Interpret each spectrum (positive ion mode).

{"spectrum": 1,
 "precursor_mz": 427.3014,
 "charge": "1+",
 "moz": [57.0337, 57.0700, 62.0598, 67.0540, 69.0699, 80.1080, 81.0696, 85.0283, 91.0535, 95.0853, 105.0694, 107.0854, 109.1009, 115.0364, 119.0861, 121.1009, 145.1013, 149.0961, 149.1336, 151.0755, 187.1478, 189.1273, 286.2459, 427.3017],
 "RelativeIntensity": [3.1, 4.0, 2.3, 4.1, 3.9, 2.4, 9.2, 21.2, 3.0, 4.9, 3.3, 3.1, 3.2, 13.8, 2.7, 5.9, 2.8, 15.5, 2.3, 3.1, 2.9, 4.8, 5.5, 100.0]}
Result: Low-mass fragments fit 151.0755 C9H11O2+, 149.0961 C10H13O+, 145.1013 C11H13+, 121.1009 C9H13+, 109.1009 C8H13+, 107.0854 C8H11+, 105.0694 C8H9+, 95.0853 C7H11+, 91.0535 C7H7+, 85.0283 C4H5O2+, 81.0696 C6H9+, 69.0699 C5H9+, 67.0540 C5H7+, 62.0598 C2H8NO+, 57.0700 C4H9+, 57.0337 C3H5O+. RT 434 s.

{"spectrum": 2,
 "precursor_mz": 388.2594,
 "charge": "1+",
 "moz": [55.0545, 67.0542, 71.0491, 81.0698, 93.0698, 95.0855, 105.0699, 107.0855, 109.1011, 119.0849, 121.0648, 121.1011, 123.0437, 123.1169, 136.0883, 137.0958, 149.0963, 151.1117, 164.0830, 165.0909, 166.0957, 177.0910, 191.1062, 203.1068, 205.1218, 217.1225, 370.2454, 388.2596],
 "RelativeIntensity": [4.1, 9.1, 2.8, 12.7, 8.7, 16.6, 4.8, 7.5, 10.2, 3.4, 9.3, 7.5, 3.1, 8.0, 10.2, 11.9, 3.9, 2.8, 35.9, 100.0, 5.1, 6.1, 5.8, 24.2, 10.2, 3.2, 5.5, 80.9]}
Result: Tentative composition C22H34N3O3+. RT 437 s.
Annotated peaks: m/z 388.2596 precursor; m/z 205.1218 C13H17O2+ (loss of C9H17N3O); m/z 203.1068 C13H15O2+ (loss of C9H19N3O); m/z 191.1062 C12H15O2+ (loss of C10H19N3O); m/z 177.0910 C11H13O2+; m/z 165.0909 C10H13O2+; m/z 164.0830 C10H12O2+•; m/z 137.0958 C9H13O+; m/z 136.0883 C9H12O+•; m/z 123.1169 C9H15+; m/z 121.1011 C9H13+; m/z 121.0648 C8H9O+; m/z 109.1011 C8H13+; m/z 107.0855 C8H11+; m/z 105.0699 C8H9+; m/z 95.0855 C7H11+; m/z 93.0698 C7H9+; m/z 81.0698 C6H9+; m/z 67.0542 C5H7+; m/z 55.0545 C4H7+

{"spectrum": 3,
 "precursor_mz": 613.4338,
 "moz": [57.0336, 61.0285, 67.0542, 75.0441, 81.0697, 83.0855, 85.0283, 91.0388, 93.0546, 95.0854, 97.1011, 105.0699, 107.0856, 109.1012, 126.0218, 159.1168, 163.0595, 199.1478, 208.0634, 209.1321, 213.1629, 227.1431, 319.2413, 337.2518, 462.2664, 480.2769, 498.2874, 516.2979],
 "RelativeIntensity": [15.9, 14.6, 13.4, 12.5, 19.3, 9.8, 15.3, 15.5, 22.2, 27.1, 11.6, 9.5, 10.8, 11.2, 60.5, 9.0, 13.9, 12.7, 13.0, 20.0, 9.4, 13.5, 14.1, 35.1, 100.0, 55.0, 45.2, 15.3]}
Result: Tentative composition C30H62NO11+. What was isolated is the M+1 isotope of that ion. RT 440 s.

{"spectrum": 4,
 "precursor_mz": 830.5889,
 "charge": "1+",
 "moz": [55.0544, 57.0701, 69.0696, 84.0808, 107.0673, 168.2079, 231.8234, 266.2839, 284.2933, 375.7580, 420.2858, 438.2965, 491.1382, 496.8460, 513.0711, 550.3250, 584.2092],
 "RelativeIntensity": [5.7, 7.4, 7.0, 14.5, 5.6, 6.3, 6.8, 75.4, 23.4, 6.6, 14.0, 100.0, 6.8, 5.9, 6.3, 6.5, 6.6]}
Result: Low-mass fragments fit 84.0808 C5H10N+, 69.0696 C5H9+, 57.0701 C4H9+, 55.0544 C4H7+. RT 442 s.

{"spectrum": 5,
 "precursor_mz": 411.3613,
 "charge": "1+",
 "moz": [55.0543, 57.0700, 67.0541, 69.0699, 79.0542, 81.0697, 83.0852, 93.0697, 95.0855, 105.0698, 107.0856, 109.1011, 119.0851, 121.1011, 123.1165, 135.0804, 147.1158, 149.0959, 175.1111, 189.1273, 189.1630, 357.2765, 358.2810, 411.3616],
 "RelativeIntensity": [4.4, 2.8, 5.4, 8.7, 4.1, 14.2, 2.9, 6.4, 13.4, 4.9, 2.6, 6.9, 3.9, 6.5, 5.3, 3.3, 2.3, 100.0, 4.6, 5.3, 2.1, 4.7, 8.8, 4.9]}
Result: Likely formula C29H46O ([M+H]+, ion C29H47O+). Likely class: Prenol lipids. RT 442 s.
Annotated peaks: m/z 411.3616 precursor; m/z 189.1273 C13H17O+; m/z 175.1111 C12H15O+; m/z 149.0959 C10H13O+; m/z 123.1165 C9H15+; m/z 121.1011 C9H13+; m/z 109.1011 C8H13+; m/z 105.0698 C8H9+; m/z 95.0855 C7H11+; m/z 93.0697 C7H9+; m/z 81.0697 C6H9+; m/z 79.0542 C6H7+; m/z 69.0699 C5H9+; m/z 67.0541 C5H7+; m/z 55.0543 C4H7+
Structure candidates for C29H46O [M+H]+, most likely first: CC(C)=CCCC(C)CCCC(C)=CCCC1(C)CCc2cc(C)c(C)c(C)c2O1 13%; CC(C)=CCCC(C)=CCCC(C)CCCC1(C)CCc2c(C)cc(C)c(C)c2O1 (in silico) 7%; other 80%

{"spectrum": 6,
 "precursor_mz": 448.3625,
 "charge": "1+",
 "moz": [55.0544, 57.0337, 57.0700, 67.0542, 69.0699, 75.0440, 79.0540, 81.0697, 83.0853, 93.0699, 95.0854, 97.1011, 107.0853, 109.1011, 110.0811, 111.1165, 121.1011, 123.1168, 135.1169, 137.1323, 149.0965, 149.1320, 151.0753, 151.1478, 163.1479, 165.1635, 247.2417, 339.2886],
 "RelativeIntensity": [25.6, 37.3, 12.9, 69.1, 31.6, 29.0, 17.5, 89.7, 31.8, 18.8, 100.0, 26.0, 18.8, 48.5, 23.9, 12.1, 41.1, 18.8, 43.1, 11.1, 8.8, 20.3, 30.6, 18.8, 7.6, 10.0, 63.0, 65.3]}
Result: [M+NH4]+ of C24H46O6; a weak lead is Diglyceryl monooleate, CCCCCCCCC=CCCCCCCCC(=O)OCC(O)COCC(O)CO or something close to it. Likely class: Glycerolipids. RT 447 s.
Annotated peaks: m/z 339.2886 C21H39O3+ (loss of C3H11NO3); m/z 165.1635 C12H21+; m/z 163.1479 C12H19+; m/z 151.1478 C11H19+; m/z 151.0753 C9H11O2+; m/z 149.1320 C11H17+; m/z 149.0965 C10H13O+; m/z 137.1323 C10H17+; m/z 135.1169 C10H15+; m/z 123.1168 C9H15+; m/z 121.1011 C9H13+; m/z 111.1165 C8H15+; m/z 109.1011 C8H13+; m/z 107.0853 C8H11+; m/z 97.1011 C7H13+; m/z 95.0854 C7H11+; m/z 93.0699 C7H9+; m/z 83.0853 C6H11+; m/z 81.0697 C6H9+; m/z 79.0540 C6H7+; m/z 75.0440 C3H7O2+; m/z 69.0699 C5H9+; m/z 67.0542 C5H7+; m/z 57.0700 C4H9+; m/z 57.0337 C3H5O+; m/z 55.0544 C4H7+
Structure candidates for C24H46O6 [M+NH4]+, most likely first: Diglyceryl monooleate, CCCCCCCCC=CCCCCCCCC(=O)OCC(O)COCC(O)CO 28%; [2-(2,3-dihydroxypropoxy)-3-hydroxypropyl] octadec-9-enoate, CCCCCCCCC=CCCCCCCCC(=O)OCC(CO)OCC(O)CO 9%; CCCCCCCCC=CCCCCCCCC(=O)OC(CO)COCC(O)CO 6%; other 57%

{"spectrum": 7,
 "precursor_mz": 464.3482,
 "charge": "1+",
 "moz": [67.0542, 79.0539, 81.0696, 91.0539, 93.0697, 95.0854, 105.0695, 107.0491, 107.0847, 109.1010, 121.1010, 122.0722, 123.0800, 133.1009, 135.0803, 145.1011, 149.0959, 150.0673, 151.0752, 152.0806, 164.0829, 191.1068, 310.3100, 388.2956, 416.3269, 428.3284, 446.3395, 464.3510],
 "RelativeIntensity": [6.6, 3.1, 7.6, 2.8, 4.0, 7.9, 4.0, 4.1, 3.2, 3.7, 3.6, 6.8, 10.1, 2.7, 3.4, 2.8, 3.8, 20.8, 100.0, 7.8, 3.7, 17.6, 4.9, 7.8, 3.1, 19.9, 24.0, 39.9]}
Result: Mass differences fit 2 H2O to 428.3284. Low-mass fragments fit 123.0800 C8H11O+, 95.0854 C7H11+, 81.0696 C6H9+, 67.0542 C5H7+. Ranked ion formulas (unconfirmed): C24H51NO5P+ (score 0.28, explains 96%); C26H46N3O4+ (score 0.25, explains 81%). RT 448 s.

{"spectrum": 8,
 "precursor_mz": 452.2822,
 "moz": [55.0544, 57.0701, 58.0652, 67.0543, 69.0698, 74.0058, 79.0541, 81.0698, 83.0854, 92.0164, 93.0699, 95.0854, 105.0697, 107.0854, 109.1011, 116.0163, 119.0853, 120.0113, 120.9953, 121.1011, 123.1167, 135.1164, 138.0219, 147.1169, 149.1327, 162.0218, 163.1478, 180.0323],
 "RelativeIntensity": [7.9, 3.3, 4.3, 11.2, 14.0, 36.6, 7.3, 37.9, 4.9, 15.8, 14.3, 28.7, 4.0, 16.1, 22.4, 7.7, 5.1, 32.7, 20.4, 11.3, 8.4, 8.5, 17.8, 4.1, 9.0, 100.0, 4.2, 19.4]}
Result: Tentatively CC(=O)NC(CS(=O)CC=C(C)CCC=C(C)CCC=C(C)CCC=C(C)C)C(=O)O (C25H41NO4S, [M+H]+). RT 449 s.
Annotated peaks: m/z 180.0323 C5H10NO4S+; m/z 163.1478 C12H19+; m/z 162.0218 C5H8NO3S+; m/z 149.1327 C11H17+; m/z 147.1169 C11H15+; m/z 138.0219 C3H8NO3S+; m/z 135.1164 C10H15+; m/z 123.1167 C9H15+; m/z 121.1011 C9H13+; m/z 120.9953 C3H5O3S+; m/z 120.0113 C3H6NO2S+; m/z 119.0853 C9H11+; m/z 116.0163 C4H6NOS+; m/z 109.1011 C8H13+; m/z 107.0854 C8H11+; m/z 95.0854 C7H11+; m/z 93.0699 C7H9+; m/z 92.0164 C2H6NOS+; m/z 83.0854 C6H11+; m/z 81.0698 C6H9+; m/z 79.0541 C6H7+; m/z 74.0058 C2H4NS+; m/z 69.0698 C5H9+; m/z 67.0543 C5H7+; m/z 58.0652 C3H8N+; m/z 55.0544 C4H7+
Structure candidates for C25H41NO4S [M+H]+, most likely first: CC(=O)NC(CS(=O)CC=C(C)CCC=C(C)CCC=C(C)CCC=C(C)C)C(=O)O 53%; other 47%

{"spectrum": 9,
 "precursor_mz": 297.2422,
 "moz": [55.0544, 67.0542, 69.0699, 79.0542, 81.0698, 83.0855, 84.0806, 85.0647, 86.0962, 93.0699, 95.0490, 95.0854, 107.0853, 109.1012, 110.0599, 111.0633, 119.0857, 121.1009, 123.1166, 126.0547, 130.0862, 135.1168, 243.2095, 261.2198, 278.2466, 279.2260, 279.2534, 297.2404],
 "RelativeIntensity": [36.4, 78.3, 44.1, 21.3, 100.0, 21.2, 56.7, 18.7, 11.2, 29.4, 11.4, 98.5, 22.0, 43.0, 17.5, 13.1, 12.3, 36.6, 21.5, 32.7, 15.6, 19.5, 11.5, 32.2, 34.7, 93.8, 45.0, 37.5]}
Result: Low-mass fragments fit 135.1168 C10H15+, 123.1166 C9H15+, 121.1009 C9H13+, 109.1012 C8H13+, 107.0853 C8H11+, 95.0854 C7H11+, 95.0490 C6H7O+, 93.0699 C7H9+, 86.0962 C5H12N+, 85.0647 C5H9O+, 84.0806 C5H10N+, 83.0855 C6H11+, 81.0698 C6H9+, 79.0542 C6H7+, 69.0699 C5H9+, 67.0542 C5H7+, 55.0544 C4H7+. RT 449 s.

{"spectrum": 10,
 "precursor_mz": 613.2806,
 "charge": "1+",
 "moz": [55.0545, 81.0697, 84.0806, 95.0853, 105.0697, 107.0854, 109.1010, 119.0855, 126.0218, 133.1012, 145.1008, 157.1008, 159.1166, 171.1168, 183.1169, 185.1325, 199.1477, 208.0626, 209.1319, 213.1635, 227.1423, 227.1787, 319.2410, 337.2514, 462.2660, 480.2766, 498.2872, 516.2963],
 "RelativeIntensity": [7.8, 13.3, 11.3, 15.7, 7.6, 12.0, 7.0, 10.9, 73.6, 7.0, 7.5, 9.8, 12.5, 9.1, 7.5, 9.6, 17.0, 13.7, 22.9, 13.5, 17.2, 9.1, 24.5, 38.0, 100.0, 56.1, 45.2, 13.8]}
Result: Ion formula C26H49N2O10S2+; adduct and structure open. Likely class: Steroids and steroid derivatives. RT 461 s.
Annotated peaks: m/z 227.1787 C17H23+; m/z 227.1423 C16H19O+; m/z 213.1635 C16H21+; m/z 199.1477 C15H19+; m/z 185.1325 C14H17+; m/z 183.1169 C14H15+; m/z 171.1168 C13H15+; m/z 159.1166 C12H15+; m/z 157.1008 C12H13+; m/z 145.1008 C11H13+; m/z 133.1012 C10H13+; m/z 126.0218 C2H8NO3S+; m/z 119.0855 C9H11+; m/z 109.1010 C8H13+; m/z 107.0854 C8H11+; m/z 105.0697 C8H9+; m/z 95.0853 C7H11+; m/z 84.0806 C5H10N+; m/z 81.0697 C6H9+; m/z 55.0545 C4H7+

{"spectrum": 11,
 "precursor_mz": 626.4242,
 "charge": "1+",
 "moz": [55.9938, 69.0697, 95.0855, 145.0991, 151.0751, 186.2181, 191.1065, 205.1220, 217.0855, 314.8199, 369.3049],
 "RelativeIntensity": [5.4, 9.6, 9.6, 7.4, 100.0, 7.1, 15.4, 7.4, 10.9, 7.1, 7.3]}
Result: Tentative composition C34H60NO9+. RT 465 s.
Annotated peaks: m/z 217.0855 C13H13O3+; m/z 205.1220 C13H17O2+; m/z 191.1065 C12H15O2+; m/z 151.0751 C9H11O2+; m/z 95.0855 C7H11+; m/z 69.0697 C5H9+

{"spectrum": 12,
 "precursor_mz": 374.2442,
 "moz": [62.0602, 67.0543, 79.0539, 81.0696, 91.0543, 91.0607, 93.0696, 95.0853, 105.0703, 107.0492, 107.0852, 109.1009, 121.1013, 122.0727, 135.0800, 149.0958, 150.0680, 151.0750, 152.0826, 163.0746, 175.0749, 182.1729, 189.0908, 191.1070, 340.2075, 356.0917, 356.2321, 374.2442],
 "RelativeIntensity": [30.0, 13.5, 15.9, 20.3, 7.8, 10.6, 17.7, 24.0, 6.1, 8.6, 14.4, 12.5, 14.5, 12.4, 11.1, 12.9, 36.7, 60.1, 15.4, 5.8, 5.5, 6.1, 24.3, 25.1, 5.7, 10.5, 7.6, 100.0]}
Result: Low-mass fragments fit 149.0958 C10H13O+, 135.0800 C9H11O+, 121.1013 C9H13+, 109.1009 C8H13+, 107.0852 C8H11+, 107.0492 C7H7O+, 105.0703 C8H9+, 95.0853 C7H11+, 93.0696 C7H9+, 91.0543 C7H7+, 81.0696 C6H9+, 79.0539 C6H7+, 67.0543 C5H7+, 62.0602 C2H8NO+. Ranked ion formulas (unconfirmed): C19H37NO4P+ (score 0.37, explains 92%). RT 469 s.

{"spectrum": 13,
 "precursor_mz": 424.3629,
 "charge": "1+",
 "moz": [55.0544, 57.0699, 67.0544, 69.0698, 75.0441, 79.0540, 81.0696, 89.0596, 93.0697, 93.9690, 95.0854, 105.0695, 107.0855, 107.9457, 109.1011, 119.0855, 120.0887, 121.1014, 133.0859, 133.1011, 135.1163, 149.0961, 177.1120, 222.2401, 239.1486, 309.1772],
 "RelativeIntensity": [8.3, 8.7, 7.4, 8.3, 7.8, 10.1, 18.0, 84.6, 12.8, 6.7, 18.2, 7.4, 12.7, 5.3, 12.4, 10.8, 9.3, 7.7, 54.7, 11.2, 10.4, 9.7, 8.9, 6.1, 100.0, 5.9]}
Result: Likely Laureth-5, CCCCCCCCCCCCOCCOCCOCCOCCOCCO or a close isomer (C22H46O6, [M+NH4]+). Likely class: Organooxygen compounds. RT 470 s.
Annotated peaks: m/z 239.1486 C10H23O6+ (loss of C12H27N); m/z 149.0961 C10H13O+; m/z 135.1163 C10H15+; m/z 133.1011 C10H13+; m/z 121.1014 C9H13+; m/z 119.0855 C9H11+; m/z 109.1011 C8H13+; m/z 107.0855 C8H11+; m/z 105.0695 C8H9+; m/z 95.0854 C7H11+; m/z 93.0697 C7H9+; m/z 81.0696 C6H9+; m/z 79.0540 C6H7+; m/z 75.0441 C3H7O2+; m/z 69.0698 C5H9+; m/z 67.0544 C5H7+; m/z 57.0699 C4H9+; m/z 55.0544 C4H7+
Structure candidates for C22H46O6 [M+NH4]+, most likely first: Laureth-5, CCCCCCCCCCCCOCCOCCOCCOCCOCCO 18%; CCCCCCCCCCC(C)OCCOCCOCCOCCOCCO 8%; CCCCCCCCCC(CC)OCCOCCOCCOCCOCCO 5%; other 69%

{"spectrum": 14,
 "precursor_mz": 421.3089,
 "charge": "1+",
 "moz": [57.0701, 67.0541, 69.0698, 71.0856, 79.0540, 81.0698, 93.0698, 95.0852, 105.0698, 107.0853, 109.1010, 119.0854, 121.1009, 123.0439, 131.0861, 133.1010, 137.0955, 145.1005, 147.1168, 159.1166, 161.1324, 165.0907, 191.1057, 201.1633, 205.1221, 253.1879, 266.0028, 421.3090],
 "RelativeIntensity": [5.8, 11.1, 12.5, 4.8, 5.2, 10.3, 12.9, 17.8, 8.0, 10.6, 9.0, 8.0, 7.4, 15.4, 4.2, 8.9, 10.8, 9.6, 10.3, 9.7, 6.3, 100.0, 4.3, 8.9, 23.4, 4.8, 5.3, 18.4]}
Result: Tentative composition C29H41O2+. RT 470 s.
Annotated peaks: m/z 421.3090 precursor; m/z 205.1221 C13H17O2+; m/z 201.1633 C15H21+; m/z 191.1057 C12H15O2+; m/z 165.0907 C10H13O2+; m/z 161.1324 C12H17+; m/z 159.1166 C12H15+; m/z 147.1168 C11H15+; m/z 145.1005 C11H13+; m/z 137.0955 C9H13O+; m/z 133.1010 C10H13+; m/z 131.0861 C10H11+; m/z 123.0439 C7H7O2+; m/z 121.1009 C9H13+; m/z 119.0854 C9H11+; m/z 109.1010 C8H13+; m/z 107.0853 C8H11+; m/z 105.0698 C8H9+; m/z 95.0852 C7H11+; m/z 93.0698 C7H9+; m/z 81.0698 C6H9+; m/z 79.0540 C6H7+; m/z 71.0856 C5H11+; m/z 69.0698 C5H9+; m/z 67.0541 C5H7+; m/z 57.0701 C4H9+
Structure candidates, most likely first: CC(C)=CCCC(C)=CC=CC(C)=CC=CC1(C)CCc2c(C)c(O)c(C)c(C)c2O1 as [M+H]+ 19%; COc1cc(C)c(OC)c(CC=C(C)CC(O)C=C(C)CCC=C(C)C(O)CC=C(C)C)c1 as [M+H-2H2O]+ (in silico) 5%; CC(=CCCC(C)=CCCC1(C)CCc2c(C)c(O)c(C)c(C)c2O1)CCC=C(CO)CO as [M+H-2H2O]+ 3%; other 73%

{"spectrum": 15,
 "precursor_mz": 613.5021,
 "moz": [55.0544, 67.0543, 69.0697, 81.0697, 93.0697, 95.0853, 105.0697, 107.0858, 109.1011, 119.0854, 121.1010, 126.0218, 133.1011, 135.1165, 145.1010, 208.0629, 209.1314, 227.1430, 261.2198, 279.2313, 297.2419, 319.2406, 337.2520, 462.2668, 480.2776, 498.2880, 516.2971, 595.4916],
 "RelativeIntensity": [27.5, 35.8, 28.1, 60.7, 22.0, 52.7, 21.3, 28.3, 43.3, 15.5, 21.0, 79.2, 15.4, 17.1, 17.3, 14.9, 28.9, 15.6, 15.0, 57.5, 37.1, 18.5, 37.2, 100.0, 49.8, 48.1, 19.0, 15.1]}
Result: Tentative composition C36H69O7+. RT 476 s.
Annotated peaks: m/z 595.4916 C36H67O6+ (loss of H2O); m/z 337.2520 C24H33O+; m/z 319.2406 C24H31+; m/z 297.2419 C18H33O3+; m/z 279.2313 C18H31O2+; m/z 227.1430 C16H19O+; m/z 209.1314 C16H17+; m/z 145.1010 C11H13+; m/z 135.1165 C10H15+; m/z 133.1011 C10H13+; m/z 121.1010 C9H13+; m/z 119.0854 C9H11+; m/z 109.1011 C8H13+; m/z 107.0858 C8H11+; m/z 105.0697 C8H9+; m/z 95.0853 C7H11+; m/z 93.0697 C7H9+; m/z 81.0697 C6H9+; m/z 69.0697 C5H9+; m/z 67.0543 C5H7+; m/z 55.0544 C4H7+

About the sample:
Organism: Mus musculus
Acquired on: Q Exactive
Extract: 70% methanol
Material: feces
Genotype: heterozygous Baat knockout
Data set: BAAT knockout mouse metabolome
